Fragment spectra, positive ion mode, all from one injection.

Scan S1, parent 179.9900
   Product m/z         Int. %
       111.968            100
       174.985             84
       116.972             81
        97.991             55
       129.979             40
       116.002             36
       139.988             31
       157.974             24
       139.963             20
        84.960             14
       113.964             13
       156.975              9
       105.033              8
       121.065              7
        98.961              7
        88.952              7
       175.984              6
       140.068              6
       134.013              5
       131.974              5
Likely inorganic or metal-containing ion. Eluted at 791 s.

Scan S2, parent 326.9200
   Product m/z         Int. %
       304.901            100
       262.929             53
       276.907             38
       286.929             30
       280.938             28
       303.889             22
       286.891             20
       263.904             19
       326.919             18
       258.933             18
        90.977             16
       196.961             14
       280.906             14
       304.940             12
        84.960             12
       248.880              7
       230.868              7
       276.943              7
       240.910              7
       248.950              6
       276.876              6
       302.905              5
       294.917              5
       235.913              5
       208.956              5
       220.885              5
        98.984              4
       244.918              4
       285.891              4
Likely inorganic or metal-containing ion. Eluted at 791 s.

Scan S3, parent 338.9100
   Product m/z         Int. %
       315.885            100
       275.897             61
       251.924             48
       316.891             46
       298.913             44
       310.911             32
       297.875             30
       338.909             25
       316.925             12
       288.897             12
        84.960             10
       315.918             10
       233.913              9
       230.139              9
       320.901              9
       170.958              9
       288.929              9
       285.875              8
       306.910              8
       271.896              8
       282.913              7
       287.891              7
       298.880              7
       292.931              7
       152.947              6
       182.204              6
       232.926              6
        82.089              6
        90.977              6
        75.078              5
Likely inorganic or metal-containing ion. Eluted at 791 s.

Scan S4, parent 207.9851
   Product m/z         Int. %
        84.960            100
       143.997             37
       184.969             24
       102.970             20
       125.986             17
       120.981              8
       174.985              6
Likely inorganic or metal-containing ion. Eluted at 792 s.

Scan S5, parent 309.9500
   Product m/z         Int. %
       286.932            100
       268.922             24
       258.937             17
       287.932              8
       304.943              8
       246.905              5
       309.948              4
Likely inorganic or metal-containing ion. Eluted at 793 s.

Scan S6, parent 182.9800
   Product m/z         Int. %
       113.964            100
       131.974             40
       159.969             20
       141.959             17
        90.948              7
Likely inorganic or metal-containing ion. Eluted at 793 s.

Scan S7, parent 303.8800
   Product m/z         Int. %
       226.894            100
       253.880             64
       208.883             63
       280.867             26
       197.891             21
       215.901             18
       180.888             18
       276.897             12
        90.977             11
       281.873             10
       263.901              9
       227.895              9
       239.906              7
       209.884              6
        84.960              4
Likely inorganic or metal-containing ion. Eluted at 794 s.

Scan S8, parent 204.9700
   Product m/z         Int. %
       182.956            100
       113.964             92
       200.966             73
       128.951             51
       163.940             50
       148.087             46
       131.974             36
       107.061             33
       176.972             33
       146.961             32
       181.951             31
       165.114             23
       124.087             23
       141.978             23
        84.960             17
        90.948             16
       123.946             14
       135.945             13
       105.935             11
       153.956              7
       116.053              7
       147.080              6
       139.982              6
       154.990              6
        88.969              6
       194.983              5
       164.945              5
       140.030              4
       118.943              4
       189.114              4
Likely inorganic or metal-containing ion. Eluted at 795 s.

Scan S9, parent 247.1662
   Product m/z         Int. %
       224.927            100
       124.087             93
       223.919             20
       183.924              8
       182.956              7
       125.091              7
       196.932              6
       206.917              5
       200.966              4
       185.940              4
Tentative composition C12H19N6+. Another ion of the same compound would help confirm this. Some main peaks are unassigned, so the spectrum may be mixed. Eluted at 795 s.

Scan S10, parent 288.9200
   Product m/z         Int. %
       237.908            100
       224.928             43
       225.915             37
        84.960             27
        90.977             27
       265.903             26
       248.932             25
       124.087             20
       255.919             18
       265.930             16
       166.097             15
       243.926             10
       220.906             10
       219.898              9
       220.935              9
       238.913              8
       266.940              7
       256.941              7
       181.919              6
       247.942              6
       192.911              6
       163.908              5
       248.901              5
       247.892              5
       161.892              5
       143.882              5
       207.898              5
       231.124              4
Likely inorganic or metal-containing ion. Eluted at 795 s.

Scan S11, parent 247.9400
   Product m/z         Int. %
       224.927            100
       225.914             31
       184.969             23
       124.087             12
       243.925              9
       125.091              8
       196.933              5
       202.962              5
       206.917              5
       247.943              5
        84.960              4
Likely inorganic or metal-containing ion. Eluted at 795 s.

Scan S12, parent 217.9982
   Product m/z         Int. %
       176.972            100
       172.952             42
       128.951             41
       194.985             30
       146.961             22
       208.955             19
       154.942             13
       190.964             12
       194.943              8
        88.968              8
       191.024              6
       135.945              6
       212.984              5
Likely inorganic or metal-containing ion. Eluted at 796 s.

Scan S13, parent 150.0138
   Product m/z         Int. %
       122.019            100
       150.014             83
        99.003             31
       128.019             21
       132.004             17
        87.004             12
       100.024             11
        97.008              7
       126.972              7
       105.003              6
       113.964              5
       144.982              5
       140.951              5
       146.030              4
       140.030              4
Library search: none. No confident formula. Neutral losses: H2O to 132.004, CO to 122.019. Eluted at 796 s.

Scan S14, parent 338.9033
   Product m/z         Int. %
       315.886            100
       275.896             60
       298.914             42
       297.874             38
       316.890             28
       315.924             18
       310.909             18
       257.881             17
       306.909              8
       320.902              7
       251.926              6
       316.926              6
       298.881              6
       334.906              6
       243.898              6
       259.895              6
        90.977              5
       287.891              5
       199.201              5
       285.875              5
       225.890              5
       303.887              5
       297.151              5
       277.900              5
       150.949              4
Likely inorganic or metal-containing ion. Eluted at 797 s.

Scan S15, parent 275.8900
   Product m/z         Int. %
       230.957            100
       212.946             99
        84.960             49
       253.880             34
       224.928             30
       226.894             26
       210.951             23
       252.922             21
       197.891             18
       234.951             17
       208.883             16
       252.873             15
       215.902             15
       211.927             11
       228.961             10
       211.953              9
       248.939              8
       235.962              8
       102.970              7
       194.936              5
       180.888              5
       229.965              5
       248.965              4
Likely inorganic or metal-containing ion. Eluted at 797 s.

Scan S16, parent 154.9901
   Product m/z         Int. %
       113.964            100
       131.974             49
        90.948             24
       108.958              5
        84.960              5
Likely inorganic or metal-containing ion. Eluted at 798 s.

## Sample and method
Source given for the study: environmental samples
Instrument: Q Exactive
Preparation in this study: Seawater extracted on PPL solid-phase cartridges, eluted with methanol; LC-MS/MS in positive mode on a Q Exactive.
Extract: PPL solid-phase extraction
Material: seawater dissolved organic matter
Method: positive mode
Title: Marine DOM Hawaii K-Bay Survey
